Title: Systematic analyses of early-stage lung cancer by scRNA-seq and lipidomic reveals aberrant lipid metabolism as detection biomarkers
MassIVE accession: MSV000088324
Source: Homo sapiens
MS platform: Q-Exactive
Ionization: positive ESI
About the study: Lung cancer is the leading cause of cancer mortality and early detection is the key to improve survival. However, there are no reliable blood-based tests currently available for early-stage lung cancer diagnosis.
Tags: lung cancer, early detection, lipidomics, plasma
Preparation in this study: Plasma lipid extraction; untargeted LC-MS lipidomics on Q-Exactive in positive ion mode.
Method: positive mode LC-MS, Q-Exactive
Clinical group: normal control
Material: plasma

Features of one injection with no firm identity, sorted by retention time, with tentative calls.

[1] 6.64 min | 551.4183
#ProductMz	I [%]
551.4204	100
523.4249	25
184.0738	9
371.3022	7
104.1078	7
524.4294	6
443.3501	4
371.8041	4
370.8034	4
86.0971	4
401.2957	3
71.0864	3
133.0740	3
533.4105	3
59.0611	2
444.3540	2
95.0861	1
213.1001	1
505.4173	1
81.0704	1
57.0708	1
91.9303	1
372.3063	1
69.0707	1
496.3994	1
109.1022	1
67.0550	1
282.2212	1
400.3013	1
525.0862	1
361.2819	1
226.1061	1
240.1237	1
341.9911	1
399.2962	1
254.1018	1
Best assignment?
Tentative composition C28H60N2O6P+. Estimated probability 0.75.
Peak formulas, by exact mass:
- 551.4204 precursor
- 533.4105 C28H58N2O5P+ (loss of H2O)
- 523.4249 C27H60N2O5P+ (loss of CO)
- 505.4173 C27H58N2O4P+ (loss of CH2O2)
- 213.1001 C6H18N2O4P+
- 184.0738 C5H15NO4P+
- 104.1078 C5H14NO+
- 95.0861 C7H11+
- 86.0971 C5H12N+
- 81.0704 C6H9+
- 71.0864 C5H11+
- 59.0611 C2H7N2+
Structure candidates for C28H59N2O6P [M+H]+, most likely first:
- CCCCCCCCCCCCCCCCCC(=O)NCC(COP(=O)([O-])OCC[N+](C)(C)C)OCC (0.17)
- something else (0.83)

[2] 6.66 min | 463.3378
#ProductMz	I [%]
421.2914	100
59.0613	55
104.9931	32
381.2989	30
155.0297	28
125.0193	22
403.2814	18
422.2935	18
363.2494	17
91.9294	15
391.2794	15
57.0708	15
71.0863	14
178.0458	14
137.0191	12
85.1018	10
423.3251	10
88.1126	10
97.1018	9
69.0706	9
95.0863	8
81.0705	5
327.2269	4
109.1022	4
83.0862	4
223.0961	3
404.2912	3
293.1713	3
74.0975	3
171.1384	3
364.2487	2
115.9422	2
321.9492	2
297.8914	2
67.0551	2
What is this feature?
Neutral losses: C3H6 to 421.2914. Low-mass fragments fit 97.1018 C7H13+, 95.0863 C7H11+, 88.1126 C5H14N+, 85.1018 C6H13+, 81.0705 C6H9+, 71.0863 C5H11+, 69.0706 C5H9+, 59.0613 C2H7N2+, 57.0708 C4H9+. Ranked ion formulas (unconfirmed): C23H47N2O7+ (87% of fragment height).

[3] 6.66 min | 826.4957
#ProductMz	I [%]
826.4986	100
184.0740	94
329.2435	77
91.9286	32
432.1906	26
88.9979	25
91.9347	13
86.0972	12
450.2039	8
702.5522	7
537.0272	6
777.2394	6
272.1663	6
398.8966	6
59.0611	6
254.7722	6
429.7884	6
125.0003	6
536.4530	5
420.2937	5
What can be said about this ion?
Low-mass fragments fit 86.0972 C5H12N+, 59.0611 C2H7N2+.

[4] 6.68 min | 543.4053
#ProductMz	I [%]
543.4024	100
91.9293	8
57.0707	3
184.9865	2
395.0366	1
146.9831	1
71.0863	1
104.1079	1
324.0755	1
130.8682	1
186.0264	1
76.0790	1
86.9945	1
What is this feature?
Tentative composition C32H56NaO5+. Another ion of the same compound would help confirm this.

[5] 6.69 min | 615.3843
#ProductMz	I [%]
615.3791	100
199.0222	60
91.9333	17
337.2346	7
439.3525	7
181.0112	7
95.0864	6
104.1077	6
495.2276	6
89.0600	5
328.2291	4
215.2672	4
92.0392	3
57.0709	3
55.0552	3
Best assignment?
Neutral losses: C6H8O6 to 439.3525. Low-mass fragments fit 104.1077 C5H14NO+, 95.0864 C7H11+, 89.0600 C4H9O2+, 57.0709 C4H9+, 55.0552 C4H7+.

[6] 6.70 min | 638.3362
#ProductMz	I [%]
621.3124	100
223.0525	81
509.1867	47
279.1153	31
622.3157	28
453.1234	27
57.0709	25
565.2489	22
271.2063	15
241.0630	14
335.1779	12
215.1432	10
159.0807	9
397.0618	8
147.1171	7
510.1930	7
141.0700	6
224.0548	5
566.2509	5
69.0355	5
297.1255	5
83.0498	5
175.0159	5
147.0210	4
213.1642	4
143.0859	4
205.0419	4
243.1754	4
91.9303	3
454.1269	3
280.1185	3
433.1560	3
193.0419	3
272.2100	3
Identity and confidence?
Tentatively CC(C)(C)c1ccc(OP2OCC3(CO2)COP(=O)(Oc2ccc(C(C)(C)C)cc2C(C)(C)C)OC3)c(C(C)(C)C)c1 (C33H50O7P2, [M+NH4]+). Estimated probability 0.55.
Peak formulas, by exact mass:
- 621.3124 C33H51O7P2+ (loss of NH3)
- 565.2489 C29H43O7P2+ (loss of C4H11N)
- 509.1867 C25H35O7P2+
- 453.1234 C21H27O7P2+
- 397.0618 C17H19O7P2+
- 297.1255 C15H22O4P+
- 271.2063 C19H27O+
- 241.0630 C11H14O4P+
- 215.1432 C15H19O+
- 213.1642 C16H21+
- 175.0159 C6H8O4P+
- 159.0807 C11H11O+
- 147.1171 C11H15+
- 147.0210 C5H8O3P+
- 141.0700 C11H9+
- 83.0498 C5H7O+
- 57.0709 C4H9+
Structure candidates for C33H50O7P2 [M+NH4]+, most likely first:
- CC(C)(C)c1ccc(OP2OCC3(CO2)COP(=O)(Oc2ccc(C(C)(C)C)cc2C(C)(C)C)OC3)c(C(C)(C)C)c1 (0.55)
- something else (0.45)

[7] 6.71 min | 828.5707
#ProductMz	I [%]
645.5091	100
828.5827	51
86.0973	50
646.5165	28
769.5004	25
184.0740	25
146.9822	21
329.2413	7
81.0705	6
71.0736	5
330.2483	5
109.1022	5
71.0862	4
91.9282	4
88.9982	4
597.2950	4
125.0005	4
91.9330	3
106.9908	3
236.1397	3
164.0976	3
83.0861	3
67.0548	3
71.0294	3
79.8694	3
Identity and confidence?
Tentatively the lipid PC 35:1;O2 (C43H84NO10P, [M+Na]+). Estimated probability 0.57.
Peak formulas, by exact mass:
- 828.5827 precursor
- 769.5004 C40H75NaO10P+ (loss of C3H9N)
- 146.9822 C2H5NaO4P+
- 109.1022 C8H13+
- 86.0973 C5H12N+
- 81.0705 C6H9+

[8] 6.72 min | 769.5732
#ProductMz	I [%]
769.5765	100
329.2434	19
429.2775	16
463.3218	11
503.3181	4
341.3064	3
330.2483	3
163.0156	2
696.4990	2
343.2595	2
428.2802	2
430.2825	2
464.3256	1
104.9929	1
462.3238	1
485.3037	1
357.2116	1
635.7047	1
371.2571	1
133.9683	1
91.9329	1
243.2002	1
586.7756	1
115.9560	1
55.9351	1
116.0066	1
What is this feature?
Tentative composition C42H83NaO8P+. Another ion of the same compound would help confirm this. Estimated probability 0.65.
Peak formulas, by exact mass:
- 769.5765 precursor
- 485.3037 C24H47NaO6P+
- 341.3064 C21H41O3+

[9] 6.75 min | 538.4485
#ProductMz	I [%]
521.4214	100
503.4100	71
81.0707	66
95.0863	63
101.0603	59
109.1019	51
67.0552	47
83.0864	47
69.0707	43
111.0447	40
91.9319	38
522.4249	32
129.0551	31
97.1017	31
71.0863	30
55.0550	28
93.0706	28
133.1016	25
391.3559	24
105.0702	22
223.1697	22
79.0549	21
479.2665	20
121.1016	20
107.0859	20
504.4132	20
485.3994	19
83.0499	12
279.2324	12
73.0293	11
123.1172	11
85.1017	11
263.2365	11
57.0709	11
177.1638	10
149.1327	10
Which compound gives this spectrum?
Ion C32H60NO5+, likely [M+NH4]+ of C32H56O5; structure open. A better scan would help confirm this. Estimated probability 0.71.
Peak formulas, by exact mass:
- 521.4214 C32H57O5+ (loss of NH3)
- 503.4100 C32H55O4+ (loss of H2O + NH3)
- 485.3994 C32H53O3+ (loss of 2 H2O + NH3)
- 279.2324 C18H31O2+
- 263.2365 C18H31O+
- 223.1697 C14H23O2+
- 177.1638 C13H21+
- 149.1327 C11H17+
- 133.1016 C10H13+
- 129.0551 C6H9O3+
- 123.1172 C9H15+
- 121.1016 C9H13+
- 111.0447 C6H7O2+
- 109.1019 C8H13+
- 107.0859 C8H11+
- 105.0702 C8H9+
- 101.0603 C5H9O2+
- 97.1017 C7H13+
- 95.0863 C7H11+
- 93.0706 C7H9+
- 85.1017 C6H13+
- 83.0864 C6H11+
- 83.0499 C5H7O+
- 81.0707 C6H9+
- 79.0549 C6H7+
- 73.0293 C3H5O2+
- 71.0863 C5H11+
- 69.0707 C5H9+
- 67.0552 C5H7+
- 57.0709 C4H9+
- 55.0550 C4H7+

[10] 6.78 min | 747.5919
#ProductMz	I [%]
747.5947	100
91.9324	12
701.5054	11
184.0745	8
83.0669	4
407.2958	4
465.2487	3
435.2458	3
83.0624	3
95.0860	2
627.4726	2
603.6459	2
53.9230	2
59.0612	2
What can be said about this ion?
Low-mass fragments fit 95.0860 C7H11+, 59.0612 C2H7N2+.

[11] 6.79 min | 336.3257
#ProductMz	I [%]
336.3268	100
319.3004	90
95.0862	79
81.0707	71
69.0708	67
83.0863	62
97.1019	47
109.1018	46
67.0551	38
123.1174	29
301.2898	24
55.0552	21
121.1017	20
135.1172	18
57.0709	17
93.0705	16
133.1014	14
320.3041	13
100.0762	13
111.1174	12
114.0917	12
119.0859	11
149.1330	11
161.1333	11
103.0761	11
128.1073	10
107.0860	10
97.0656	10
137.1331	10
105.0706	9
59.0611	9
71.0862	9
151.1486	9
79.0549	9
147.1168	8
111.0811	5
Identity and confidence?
Tentatively the lipid FA 22:2 amide (C22H41NO, [M+H]+). Estimated probability 0.92.
Peak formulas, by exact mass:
- 336.3268 precursor
- 319.3004 C22H39O+ (loss of NH3)
- 301.2898 C22H37+ (loss of H2O + NH3)
- 161.1333 C12H17+
- 151.1486 C11H19+
- 149.1330 C11H17+
- 147.1168 C11H15+
- 137.1331 C10H17+
- 135.1172 C10H15+
- 133.1014 C10H13+
- 128.1073 C7H14NO+
- 123.1174 C9H15+
- 121.1017 C9H13+
- 119.0859 C9H11+
- 114.0917 C6H12NO+
- 111.1174 C8H15+
- 111.0811 C7H11O+
- 109.1018 C8H13+
- 107.0860 C8H11+
- 105.0706 C8H9+
- 100.0762 C5H10NO+
- 97.1019 C7H13+
- 97.0656 C6H9O+
- 95.0862 C7H11+
- 93.0705 C7H9+
- 83.0863 C6H11+
- 81.0707 C6H9+
- 79.0549 C6H7+
- 71.0862 C5H11+
- 69.0708 C5H9+
- 67.0551 C5H7+
- 57.0709 C4H9+
- 55.0552 C4H7+

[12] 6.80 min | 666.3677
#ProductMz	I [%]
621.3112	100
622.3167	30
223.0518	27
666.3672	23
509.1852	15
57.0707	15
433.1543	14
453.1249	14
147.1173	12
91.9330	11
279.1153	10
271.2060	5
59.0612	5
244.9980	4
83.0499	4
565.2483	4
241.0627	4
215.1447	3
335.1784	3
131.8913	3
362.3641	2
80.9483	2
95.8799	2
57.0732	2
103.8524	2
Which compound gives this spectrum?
Neutral losses: C2H7N to 621.3112. Low-mass fragments fit 57.0707 C4H9+.

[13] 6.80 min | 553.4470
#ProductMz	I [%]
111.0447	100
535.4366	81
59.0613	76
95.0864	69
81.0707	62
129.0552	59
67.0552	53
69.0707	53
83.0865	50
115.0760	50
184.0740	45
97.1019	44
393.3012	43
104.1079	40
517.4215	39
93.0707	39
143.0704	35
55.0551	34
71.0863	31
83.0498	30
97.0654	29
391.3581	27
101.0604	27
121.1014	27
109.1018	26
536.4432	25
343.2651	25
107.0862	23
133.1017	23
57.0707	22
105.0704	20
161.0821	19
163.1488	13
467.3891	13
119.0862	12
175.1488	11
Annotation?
Neutral losses: H2O to 535.4366. Low-mass fragments fit 133.1017 C10H13+, 119.0862 C9H11+, 109.1018 C8H13+, 107.0862 C8H11+, 105.0704 C8H9+, 104.1079 C5H14NO+, 97.1019 C7H13+, 95.0864 C7H11+, 93.0707 C7H9+, 83.0865 C6H11+, 81.0707 C6H9+, 71.0863 C5H11+, 69.0707 C5H9+, 67.0552 C5H7+, 59.0613 C2H7N2+, 57.0707 C4H9+, 55.0551 C4H7+. Possible markers: 104.1079 (choline). Ranked ion formulas (unconfirmed): C28H61N2O8+ (100% of fragment height).

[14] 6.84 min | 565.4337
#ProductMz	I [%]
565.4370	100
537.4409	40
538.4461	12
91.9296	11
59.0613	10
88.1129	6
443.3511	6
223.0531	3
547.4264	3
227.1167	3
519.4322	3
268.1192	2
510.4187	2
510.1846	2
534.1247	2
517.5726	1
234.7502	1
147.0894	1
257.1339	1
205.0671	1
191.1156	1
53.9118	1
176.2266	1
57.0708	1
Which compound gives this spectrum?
Neutral losses: CO to 537.4409. Low-mass fragments fit 88.1129 C5H14N+, 59.0613 C2H7N2+.

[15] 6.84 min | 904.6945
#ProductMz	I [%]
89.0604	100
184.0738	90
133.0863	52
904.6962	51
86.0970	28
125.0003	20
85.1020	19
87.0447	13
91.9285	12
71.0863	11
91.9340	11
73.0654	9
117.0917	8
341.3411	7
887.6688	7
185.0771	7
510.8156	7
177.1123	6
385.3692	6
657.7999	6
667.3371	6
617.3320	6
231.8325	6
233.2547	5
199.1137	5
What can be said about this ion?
Low-mass fragments fit 89.0604 C4H9O2+, 87.0447 C4H7O2+, 86.0970 C5H12N+, 85.1020 C6H13+, 71.0863 C5H11+. Possible markers: 89.0604 (polyethylene glycol unit).

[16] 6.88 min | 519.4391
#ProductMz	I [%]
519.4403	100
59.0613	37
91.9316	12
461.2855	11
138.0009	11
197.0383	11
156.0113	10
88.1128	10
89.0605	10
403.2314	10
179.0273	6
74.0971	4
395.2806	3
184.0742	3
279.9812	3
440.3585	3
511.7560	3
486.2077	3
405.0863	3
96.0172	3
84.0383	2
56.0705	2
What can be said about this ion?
The ion is C31H60NaO4+. Another ion of the same compound would help confirm this.
